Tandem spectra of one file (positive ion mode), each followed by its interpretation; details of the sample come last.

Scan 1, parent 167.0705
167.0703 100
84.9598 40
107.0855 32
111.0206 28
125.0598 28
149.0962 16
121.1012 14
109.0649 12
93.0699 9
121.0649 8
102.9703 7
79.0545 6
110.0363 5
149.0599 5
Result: Likely formula C9H10O3 ([M+H]+, ion C9H11O3+). Retention 4.7 min.

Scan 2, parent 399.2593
89.0598 100 C4H9O2+
99.0805 49 C6H11O+
133.0860 23 C6H13O3+
87.0442 18 C4H7O2+
81.0700 18 C6H9+
177.1127 17 C8H17O4+
195.1227 17 C8H19O5+
364.1457 16
363.1447 15
382.1566 14
275.1271 12
261.1118 12
317.1382 12
257.1169 12
Result: Likely formula C18H38O9 ([M+H]+, ion C18H39O9+). (p = 0.78). Retention 4.7 min.

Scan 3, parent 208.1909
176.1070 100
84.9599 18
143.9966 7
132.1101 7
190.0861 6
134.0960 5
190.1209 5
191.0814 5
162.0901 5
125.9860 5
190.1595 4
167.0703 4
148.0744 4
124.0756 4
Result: Ion formula probably C10H26NO3+. The call may need more than this one scan. Some main peaks are unassigned, so the spectrum may be mixed. Retention 4.7 min.

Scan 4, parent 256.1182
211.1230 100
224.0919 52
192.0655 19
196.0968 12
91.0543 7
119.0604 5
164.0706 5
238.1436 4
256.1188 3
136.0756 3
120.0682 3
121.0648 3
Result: Likely formula C12H17NO5 ([M+H]+, ion C12H18NO5+). Retention 4.8 min.

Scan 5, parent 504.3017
117.0547 100 C5H9O3+
89.0598 47 C4H9O2+ from *CCOCCO
133.0860 33 C6H13O3+ from *CCOCCOCCO
161.0810 11 C7H13O4+
177.1122 9 C8H17O4+ from *CCOCCOCCOCCO
87.0442 6 C4H7O2+
487.2708 4
Result: [M+NH4]+ of C21H42O12, probably COC(=O)COCCOCCOCCOCCOCCOCCOCCOCCOCCO. (p = 0.78). Retention 4.8 min.
Ranked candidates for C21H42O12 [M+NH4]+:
  COC(=O)COCCOCCOCCOCCOCCOCCOCCOCCOCCO 0.78
  other 0.22

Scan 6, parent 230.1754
174.1126 100 C8H16NO3+ from *OC(=O)N1CCCCC1CCO
130.1227 34 C7H16NO+ from *N1CCCCC1CCO
230.1745 32 C12H24NO3+ precursor
112.1121 27 C7H14N+
84.0810 2
Result: [M+H]+ of C12H23NO3, probably Icaridin, CCC(C)OC(=O)N1CCCCC1CCO. Likely class: Piperidines. (p = 0.81). Retention 4.9 min.
Ranked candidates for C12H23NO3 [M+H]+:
  Icaridin, CCC(C)OC(=O)N1CCCCC1CCO 0.81
  other 0.19

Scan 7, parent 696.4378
89.0598 100 C4H9O2+ from *CCOCCO
133.0859 63 C6H13O3+ from *CCOCCOCCO
177.1122 18 C8H17O4+ from *CCOCCOCCOCCO
87.0442 16 C4H7O2+
131.0704 5 C6H11O3+
175.0967 3
679.4111 3
221.1381 3
117.0910 2
Result: [M+NH4]+ of C30H62O16, probably HO-PEG15-OH, OCCOCCOCCOCCOCCOCCOCCOCCOCCOCCOCCOCCOCCOCCOCCO. (p = 0.89). Retention 4.9 min.
Ranked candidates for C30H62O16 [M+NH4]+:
  HO-PEG15-OH, OCCOCCOCCOCCOCCOCCOCCOCCOCCOCCOCCOCCOCCOCCOCCO 0.89
  other 0.11

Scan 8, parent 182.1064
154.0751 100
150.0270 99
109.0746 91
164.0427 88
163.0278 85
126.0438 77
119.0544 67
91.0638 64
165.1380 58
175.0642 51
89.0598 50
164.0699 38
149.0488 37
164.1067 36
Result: Mass differences fit C2H4 to 154.0751, C4H8 to 126.0438. No confident formula. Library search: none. Retention 4.9 min.

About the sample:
Source given for the study: environmental samples
Acquired on: Q Exactive
Preparation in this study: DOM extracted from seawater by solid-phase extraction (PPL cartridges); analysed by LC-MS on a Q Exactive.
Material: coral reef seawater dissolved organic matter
Setting: coral reef
Method: Q Exactive LC-MS
Extract: solid-phase extraction (PPL)
Title: DOM - Curacao Coral Reef
